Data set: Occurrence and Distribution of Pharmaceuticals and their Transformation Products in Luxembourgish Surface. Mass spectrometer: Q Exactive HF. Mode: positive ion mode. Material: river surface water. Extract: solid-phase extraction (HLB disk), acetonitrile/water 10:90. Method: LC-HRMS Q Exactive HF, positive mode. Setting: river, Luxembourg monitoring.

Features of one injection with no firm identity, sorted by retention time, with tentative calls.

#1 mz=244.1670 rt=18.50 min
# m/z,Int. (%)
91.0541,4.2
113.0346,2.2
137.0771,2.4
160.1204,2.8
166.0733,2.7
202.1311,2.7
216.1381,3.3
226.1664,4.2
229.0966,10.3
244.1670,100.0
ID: Small ions: 113.0346 C4H5N2O2+, 91.0541 C7H7+. Possible markers: 91.0541 (benzyl or tropylium).

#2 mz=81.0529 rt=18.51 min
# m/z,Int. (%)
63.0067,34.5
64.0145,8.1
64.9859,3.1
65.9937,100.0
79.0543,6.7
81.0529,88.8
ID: Best ion formula, uncertain: C5H6N+. The selected precursor is its M+1 isotope peak.

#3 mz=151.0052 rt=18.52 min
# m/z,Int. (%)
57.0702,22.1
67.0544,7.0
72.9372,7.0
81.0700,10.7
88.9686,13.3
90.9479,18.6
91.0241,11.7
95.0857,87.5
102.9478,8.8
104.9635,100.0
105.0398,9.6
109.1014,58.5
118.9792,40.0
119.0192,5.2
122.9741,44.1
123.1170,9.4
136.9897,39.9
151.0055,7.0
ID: Reads as inorganic or metal-containing ion.

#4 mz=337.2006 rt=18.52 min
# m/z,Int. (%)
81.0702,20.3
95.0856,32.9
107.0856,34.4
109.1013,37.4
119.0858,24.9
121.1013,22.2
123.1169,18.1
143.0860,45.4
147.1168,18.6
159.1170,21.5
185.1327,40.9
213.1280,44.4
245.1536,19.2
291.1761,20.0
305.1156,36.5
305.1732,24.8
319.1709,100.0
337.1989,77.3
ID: Best ion formula, uncertain: C19H29O5+. The call may need more than this one scan.

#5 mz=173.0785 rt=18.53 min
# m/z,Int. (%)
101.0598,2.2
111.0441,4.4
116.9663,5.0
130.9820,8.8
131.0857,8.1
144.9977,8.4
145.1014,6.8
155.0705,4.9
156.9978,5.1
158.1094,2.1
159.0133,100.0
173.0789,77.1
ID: Best ion formula, uncertain: C6H14NaO4+. Another ion of the same compound would help confirm this.

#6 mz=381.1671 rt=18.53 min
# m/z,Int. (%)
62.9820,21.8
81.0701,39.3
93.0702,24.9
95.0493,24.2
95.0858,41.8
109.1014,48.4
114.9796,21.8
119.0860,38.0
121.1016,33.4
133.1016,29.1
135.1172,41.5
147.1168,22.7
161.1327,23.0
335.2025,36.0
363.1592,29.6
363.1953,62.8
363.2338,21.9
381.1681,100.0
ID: Best ion formula, uncertain: C21H26NaO5+.

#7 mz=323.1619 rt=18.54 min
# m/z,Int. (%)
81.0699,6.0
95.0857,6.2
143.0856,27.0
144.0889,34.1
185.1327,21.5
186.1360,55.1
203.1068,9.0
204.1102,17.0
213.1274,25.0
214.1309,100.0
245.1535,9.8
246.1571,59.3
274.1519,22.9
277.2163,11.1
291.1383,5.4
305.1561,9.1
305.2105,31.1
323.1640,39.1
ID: Best ion formula, uncertain: C19H24NaO3+. Another ion of the same compound would help confirm this.

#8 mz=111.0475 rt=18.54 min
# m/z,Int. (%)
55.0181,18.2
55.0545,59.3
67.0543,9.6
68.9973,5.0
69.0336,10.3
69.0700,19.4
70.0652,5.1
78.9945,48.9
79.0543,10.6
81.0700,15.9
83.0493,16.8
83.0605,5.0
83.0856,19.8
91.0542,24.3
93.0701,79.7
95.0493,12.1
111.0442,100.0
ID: No annotation.

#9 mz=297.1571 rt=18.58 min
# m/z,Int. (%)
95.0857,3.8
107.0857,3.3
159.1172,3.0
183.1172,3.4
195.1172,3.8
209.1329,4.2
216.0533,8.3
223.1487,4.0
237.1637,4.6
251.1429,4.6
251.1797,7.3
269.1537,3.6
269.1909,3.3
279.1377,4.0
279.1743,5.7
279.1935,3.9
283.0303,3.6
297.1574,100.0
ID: Best ion formula, uncertain: C16H22N2NaO2+. Another ion of the same compound would help confirm this.

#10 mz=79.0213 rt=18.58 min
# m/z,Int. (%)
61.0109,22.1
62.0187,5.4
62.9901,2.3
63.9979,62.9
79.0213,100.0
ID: Neutral losses: H2O to 61.0109. Dimethyl sulfoxide, C[S+](C)[O-]; C2H6OS, [M+H]+. No standard was run.
Structure candidates for C2H6OS [M+H]+, most likely first: Dimethyl sulfoxide, C[S+](C)[O-]: 0.90 | other: 0.10

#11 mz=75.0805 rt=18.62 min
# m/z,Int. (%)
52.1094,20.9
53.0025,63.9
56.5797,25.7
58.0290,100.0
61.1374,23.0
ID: Likely formula C4H10O ([M+H]+, ion C4H11O+).

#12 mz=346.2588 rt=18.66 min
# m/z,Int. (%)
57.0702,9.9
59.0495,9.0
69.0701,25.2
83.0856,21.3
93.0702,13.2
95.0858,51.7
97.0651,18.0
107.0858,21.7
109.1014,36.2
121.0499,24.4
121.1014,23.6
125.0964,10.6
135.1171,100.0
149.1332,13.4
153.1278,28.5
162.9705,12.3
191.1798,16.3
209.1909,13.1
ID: Peaks explained: 135.1171 C10H15+, 109.1014 C8H13+, 95.0858 C7H11+. Likely formula C18H32O5 ([M+NH4]+, ion C18H36NO5+).

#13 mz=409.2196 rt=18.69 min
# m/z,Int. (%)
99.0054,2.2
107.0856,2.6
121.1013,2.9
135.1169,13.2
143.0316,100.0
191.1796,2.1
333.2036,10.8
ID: Likely formula C20H34O7 ([M+Na]+, ion C20H34NaO7+).

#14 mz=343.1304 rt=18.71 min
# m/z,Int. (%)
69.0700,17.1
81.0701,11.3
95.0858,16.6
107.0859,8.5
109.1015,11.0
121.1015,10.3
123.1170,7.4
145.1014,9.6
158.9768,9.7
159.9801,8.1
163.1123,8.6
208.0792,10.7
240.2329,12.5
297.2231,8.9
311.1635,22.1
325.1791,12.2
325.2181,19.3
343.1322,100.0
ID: Likely formula C18H24O4 ([M+K]+, ion C18H24KO4+). Another ion of the same compound would help confirm this.

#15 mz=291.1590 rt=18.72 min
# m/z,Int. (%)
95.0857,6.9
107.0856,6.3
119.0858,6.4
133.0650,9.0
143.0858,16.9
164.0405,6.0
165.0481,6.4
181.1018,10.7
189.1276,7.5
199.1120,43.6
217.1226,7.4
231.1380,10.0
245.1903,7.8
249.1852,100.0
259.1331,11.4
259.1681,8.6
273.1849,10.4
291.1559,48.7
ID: Neutral losses: CH4O to 259.1331, C2H4O2 to 231.1380. Best ion formula, uncertain: C17H23O4+. This scan alone may not settle the call.

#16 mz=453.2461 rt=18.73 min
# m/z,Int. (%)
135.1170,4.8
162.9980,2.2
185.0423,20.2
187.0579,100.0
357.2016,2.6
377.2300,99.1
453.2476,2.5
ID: Likely formula C22H38O8 ([M+Na]+, ion C22H38NaO8+). Another ion of the same compound would help confirm this.

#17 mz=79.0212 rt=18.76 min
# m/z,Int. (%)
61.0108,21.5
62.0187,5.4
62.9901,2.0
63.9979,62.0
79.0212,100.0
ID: Neutral losses: H2O to 61.0108. Dimethyl sulfoxide, C[S+](C)[O-]; C2H6OS, [M+H]+. No standard was run.
Structure candidates for C2H6OS [M+H]+, most likely first: Dimethyl sulfoxide, C[S+](C)[O-]: 0.90 | other: 0.10

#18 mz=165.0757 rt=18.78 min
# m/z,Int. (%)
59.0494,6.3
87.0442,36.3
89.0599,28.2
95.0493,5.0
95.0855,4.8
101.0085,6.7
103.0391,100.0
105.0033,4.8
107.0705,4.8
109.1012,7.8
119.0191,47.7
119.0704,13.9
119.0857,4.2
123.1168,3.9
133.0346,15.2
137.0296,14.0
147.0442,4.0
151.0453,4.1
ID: Neutral losses: CH2O2 to 119.0704. Small ions: 119.0704 C5H11O3+, 103.0391 C4H7O3+, 89.0599 C4H9O2+, 87.0442 C4H7O2+, 59.0494 C3H7O+. Possible markers: 89.0599 (polyethylene glycol unit).

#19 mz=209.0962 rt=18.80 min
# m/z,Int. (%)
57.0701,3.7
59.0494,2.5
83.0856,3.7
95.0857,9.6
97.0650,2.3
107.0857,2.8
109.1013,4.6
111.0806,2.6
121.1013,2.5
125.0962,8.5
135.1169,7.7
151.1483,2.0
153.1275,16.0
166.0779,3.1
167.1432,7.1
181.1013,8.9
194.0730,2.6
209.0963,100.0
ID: Neutral losses: CO to 181.1013. Assigned ions: 181.1013 C14H13+, 59.0494 C3H7O+. Best ion formula, uncertain: C15H13O+.

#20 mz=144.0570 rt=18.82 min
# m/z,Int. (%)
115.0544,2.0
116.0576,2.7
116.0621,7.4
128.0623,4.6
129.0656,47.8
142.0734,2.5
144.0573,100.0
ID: Neutral losses: CO to 116.0621.

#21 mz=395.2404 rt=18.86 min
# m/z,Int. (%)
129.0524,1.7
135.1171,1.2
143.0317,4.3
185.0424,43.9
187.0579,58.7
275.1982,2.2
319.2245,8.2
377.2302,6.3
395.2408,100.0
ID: Neutral losses: H2O to 377.2302. Assigned ions: 377.2302 C20H34NaO5+, 319.2245 C18H32NaO3+, 187.0579 C6H12NaO5+, 185.0424 C6H10NaO5+, 143.0317 C4H8NaO4+. Best ion formula, uncertain: C20H36NaO6+.

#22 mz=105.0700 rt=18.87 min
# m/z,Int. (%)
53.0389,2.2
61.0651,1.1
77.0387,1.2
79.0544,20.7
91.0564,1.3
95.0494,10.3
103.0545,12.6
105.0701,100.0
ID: The ion is C8H9+.

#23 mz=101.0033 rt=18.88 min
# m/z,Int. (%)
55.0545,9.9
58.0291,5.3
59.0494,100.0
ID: The ion is C2H6NaOS+. Another ion of the same compound would help confirm this.

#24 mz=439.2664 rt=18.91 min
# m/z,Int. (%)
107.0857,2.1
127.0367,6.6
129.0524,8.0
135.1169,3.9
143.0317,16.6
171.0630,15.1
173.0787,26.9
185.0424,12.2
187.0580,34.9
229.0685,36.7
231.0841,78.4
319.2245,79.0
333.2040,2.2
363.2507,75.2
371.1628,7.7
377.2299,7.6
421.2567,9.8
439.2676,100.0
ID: Neutral losses: H2O to 421.2567. Fragments: 363.2507 C20H36NaO4+, 319.2245 C18H32NaO3+, 231.0841 C8H16NaO6+. Likely formula C22H40O7 ([M+Na]+, ion C22H40NaO7+).

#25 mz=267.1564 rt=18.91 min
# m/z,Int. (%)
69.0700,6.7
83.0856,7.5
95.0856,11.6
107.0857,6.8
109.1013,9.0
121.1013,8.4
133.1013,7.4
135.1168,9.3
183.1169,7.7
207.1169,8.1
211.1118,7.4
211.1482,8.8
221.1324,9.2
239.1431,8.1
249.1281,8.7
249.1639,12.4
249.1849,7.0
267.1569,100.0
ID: Best ion formula, uncertain: C13H24NaO4+. Another ion of the same compound would help confirm this.
